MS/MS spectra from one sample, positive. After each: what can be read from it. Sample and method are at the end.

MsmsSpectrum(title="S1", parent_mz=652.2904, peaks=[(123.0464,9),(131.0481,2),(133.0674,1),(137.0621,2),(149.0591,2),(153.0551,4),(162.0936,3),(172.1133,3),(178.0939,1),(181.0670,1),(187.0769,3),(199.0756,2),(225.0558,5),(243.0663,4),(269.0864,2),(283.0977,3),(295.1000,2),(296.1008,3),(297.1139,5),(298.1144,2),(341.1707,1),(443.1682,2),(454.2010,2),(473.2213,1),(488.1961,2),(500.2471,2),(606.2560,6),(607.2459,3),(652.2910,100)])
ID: Low-mass fragments fit 172.1133 C12H14N+, 153.0551 C8H9O3+. Observed at 6.4 min.

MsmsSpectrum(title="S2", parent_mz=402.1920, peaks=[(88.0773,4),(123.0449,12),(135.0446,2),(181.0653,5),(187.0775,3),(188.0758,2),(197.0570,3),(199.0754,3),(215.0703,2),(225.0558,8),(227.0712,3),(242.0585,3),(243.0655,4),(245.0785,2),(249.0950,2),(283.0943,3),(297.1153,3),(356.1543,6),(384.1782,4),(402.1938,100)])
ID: Ion formula probably C22H28NO6+. Observed at 1.2 min.

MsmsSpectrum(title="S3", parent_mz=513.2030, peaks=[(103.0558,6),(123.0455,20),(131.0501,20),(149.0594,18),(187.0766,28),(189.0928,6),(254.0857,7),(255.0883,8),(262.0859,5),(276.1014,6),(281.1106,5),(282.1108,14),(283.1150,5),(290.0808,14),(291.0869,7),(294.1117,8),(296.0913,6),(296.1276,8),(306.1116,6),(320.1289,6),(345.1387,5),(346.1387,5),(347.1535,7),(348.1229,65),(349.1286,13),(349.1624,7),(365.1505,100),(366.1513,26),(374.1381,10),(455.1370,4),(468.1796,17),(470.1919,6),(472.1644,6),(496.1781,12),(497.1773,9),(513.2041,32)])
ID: Candidate ion formulas, none certain: C22H33N4O8S+ 0.53. Assuming C22H33N4O8S+: main product ions: 496.1781 C22H30N3O8S+, 374.1381 C15H24N3O6S+, 290.0808 C10H16N3O5S+, 187.0766 C12H11O2+, 149.0594 C9H9O2+, 131.0501 C9H7O+. Losses from the precursor: NH3 to 496.1781. Observed at 5.4 min.

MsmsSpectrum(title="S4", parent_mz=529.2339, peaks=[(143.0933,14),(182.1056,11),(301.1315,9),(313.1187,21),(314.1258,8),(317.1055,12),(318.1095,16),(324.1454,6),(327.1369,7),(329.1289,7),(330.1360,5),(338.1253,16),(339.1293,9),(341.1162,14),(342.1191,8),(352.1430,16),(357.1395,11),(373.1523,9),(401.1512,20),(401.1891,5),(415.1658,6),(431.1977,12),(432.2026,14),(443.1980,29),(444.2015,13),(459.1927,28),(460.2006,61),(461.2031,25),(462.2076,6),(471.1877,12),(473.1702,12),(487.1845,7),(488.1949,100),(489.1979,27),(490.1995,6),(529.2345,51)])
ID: Losses from the precursor: C4H8 to 473.1702. Low-mass fragments fit 143.0933 C5H11N4O+. Observed at 5.7 min.

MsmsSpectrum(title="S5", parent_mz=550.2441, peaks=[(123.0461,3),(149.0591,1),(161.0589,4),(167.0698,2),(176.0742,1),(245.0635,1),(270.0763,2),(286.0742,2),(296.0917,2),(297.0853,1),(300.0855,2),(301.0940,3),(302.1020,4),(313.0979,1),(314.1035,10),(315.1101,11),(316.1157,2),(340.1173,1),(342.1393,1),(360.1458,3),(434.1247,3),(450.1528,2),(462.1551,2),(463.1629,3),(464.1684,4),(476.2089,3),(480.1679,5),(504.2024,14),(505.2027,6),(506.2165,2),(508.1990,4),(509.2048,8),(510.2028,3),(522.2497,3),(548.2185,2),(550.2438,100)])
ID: Losses from the precursor: CO to 522.2497, C3H6 to 508.1990, C2H6O to 504.2024. Observed at 4.8 min.

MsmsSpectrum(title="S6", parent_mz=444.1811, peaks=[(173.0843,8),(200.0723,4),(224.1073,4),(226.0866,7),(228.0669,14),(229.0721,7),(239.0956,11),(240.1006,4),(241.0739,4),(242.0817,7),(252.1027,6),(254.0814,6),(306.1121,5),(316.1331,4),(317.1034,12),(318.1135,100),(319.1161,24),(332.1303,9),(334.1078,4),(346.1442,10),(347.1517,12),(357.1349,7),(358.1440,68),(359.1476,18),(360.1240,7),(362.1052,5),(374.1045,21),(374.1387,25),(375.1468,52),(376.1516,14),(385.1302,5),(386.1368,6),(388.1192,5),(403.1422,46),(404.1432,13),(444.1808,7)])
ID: Candidate ion formulas, none certain: C19H30N3O7S+ 0.20. Observed at 6.1 min.

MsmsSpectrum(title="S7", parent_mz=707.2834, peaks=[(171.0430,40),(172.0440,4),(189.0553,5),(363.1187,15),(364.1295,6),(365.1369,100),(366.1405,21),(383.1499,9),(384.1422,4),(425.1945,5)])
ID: Candidate ion formulas, none certain: C35H48O13P+ 0.20. Observed at 6.5 min.

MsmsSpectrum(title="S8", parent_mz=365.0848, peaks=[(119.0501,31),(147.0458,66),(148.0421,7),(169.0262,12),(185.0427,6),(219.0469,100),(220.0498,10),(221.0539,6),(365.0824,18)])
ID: Ion formula C15H18NaO9+; adduct and structure open. This ion alone may not settle the call. Observed at 1.1 min.

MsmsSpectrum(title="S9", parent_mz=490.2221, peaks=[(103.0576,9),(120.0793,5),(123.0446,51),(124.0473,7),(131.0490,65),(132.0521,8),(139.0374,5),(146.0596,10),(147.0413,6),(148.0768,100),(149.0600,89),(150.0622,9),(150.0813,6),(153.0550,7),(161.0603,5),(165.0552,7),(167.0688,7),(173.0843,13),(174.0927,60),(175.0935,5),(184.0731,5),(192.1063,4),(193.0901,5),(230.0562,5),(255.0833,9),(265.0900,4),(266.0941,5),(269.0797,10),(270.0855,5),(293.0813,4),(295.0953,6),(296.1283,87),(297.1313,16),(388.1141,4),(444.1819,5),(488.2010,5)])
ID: Low-mass fragments fit 153.0550 C8H9O3+, 123.0446 C7H7O2+. Observed at 6.5 min.

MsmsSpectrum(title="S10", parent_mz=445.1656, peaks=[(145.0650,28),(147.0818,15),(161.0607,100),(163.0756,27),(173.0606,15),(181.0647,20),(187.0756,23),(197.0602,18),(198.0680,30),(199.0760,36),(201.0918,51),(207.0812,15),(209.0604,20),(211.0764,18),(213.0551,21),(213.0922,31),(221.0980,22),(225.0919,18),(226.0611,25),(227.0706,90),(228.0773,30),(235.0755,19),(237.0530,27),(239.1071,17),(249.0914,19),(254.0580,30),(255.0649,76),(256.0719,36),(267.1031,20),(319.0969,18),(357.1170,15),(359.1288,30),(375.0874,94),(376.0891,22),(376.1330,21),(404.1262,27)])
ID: Fragments: 375.0874 C22H15O6+, 227.0706 C14H11O3+, 201.0918 C13H13O2+, 161.0607 C10H9O2+. C27H25O6+; most likely C27H24O6 as [M+H]+. No structure assigned. Observed at 6.8 min.

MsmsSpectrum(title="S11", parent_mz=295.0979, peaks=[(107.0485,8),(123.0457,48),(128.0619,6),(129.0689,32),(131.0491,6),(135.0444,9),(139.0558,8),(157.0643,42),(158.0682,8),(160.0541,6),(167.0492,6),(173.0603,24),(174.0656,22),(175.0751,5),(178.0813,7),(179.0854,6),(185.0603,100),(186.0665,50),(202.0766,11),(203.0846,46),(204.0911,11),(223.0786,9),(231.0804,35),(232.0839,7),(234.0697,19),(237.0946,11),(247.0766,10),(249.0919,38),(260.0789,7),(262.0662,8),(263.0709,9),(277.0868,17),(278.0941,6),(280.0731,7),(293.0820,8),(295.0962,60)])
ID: Losses from the precursor: H2O to 277.0868, CH2O2 to 249.0919. Observed at 4.0 min.

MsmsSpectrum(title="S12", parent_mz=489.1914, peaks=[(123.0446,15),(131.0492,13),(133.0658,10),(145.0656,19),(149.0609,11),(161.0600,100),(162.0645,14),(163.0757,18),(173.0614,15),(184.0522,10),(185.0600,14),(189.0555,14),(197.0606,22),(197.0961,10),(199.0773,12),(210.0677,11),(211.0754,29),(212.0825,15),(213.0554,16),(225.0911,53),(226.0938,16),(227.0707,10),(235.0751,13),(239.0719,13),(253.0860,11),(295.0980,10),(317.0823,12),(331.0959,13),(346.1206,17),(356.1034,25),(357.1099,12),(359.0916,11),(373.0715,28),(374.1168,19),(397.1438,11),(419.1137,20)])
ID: Candidate ion formulas, none certain: C21H33N2O9S+ 0.13. Low-mass fragments fit 123.0446 C7H7O2+. Observed at 5.9 min.

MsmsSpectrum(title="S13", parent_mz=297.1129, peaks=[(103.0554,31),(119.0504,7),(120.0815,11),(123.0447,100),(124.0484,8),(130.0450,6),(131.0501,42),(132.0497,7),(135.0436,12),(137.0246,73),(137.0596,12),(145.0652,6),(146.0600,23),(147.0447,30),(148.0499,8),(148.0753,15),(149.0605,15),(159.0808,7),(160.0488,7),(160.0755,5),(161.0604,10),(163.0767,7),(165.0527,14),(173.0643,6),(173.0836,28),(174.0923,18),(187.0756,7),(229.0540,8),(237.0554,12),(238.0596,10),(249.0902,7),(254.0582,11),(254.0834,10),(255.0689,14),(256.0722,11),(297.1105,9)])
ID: Low-mass fragments fit 123.0447 C7H7O2+, 120.0815 C8H10N+. Observed at 6.5 min.

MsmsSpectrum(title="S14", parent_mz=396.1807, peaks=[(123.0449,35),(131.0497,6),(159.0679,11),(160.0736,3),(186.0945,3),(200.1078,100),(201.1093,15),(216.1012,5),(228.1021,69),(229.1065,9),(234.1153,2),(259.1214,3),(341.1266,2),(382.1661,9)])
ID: Fragments: 228.1021 C14H14NO2+, 200.1078 C13H14NO+, 123.0449 C7H7O2+. Ion formula probably C23H26NO5+. Observed at 5.3 min.

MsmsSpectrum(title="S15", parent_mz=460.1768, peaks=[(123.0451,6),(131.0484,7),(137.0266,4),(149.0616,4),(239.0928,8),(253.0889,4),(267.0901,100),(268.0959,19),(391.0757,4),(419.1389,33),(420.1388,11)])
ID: Low-mass fragments fit 123.0451 C7H7O2+. Observed at 5.8 min.

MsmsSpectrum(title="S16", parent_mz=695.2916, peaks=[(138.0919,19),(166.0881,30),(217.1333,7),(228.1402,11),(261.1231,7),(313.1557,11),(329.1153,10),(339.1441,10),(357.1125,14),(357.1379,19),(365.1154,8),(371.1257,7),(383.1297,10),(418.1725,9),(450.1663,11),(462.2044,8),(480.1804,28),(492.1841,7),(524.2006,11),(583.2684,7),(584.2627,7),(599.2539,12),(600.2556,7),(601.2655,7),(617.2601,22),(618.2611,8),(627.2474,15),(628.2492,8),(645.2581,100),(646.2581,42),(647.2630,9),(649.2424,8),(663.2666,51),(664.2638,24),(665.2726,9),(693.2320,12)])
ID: Losses from the precursor: CH4O to 663.2666. Low-mass fragments fit 138.0919 C8H12NO+. Observed at 3.9 min.

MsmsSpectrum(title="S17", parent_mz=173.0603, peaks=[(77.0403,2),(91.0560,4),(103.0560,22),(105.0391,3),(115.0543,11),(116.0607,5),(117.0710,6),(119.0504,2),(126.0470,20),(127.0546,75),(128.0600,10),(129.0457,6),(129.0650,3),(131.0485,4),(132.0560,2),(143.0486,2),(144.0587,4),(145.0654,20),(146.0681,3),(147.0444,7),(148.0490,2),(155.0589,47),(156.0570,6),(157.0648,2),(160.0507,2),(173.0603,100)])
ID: Ion formula probably C11H9O2+. This spectrum alone may not be enough to confirm it. Observed at 4.2 min.

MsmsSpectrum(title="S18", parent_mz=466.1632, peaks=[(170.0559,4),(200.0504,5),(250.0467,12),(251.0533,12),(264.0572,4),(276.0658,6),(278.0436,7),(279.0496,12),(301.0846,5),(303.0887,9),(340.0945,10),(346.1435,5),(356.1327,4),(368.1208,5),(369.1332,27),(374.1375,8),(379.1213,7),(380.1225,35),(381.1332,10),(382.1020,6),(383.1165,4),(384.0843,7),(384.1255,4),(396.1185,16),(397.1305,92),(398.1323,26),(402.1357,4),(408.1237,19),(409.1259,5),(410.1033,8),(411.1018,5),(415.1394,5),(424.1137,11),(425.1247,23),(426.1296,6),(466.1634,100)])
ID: Candidate ion formulas, none certain: C25H28N3O2S2+ 0.42; C19H29N3NaO7S+ 0.08. Observed at 6.1 min.

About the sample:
Source given for the study: food metagenome
Acquired on: maXis
Study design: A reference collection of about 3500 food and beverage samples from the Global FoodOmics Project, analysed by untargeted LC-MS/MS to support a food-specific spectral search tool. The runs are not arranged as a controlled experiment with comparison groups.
Material: food and beverage
Method: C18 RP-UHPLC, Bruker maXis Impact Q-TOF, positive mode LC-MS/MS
Extract: ethanol
Dataset: Global Foodomics dataset 3500
Tags: food
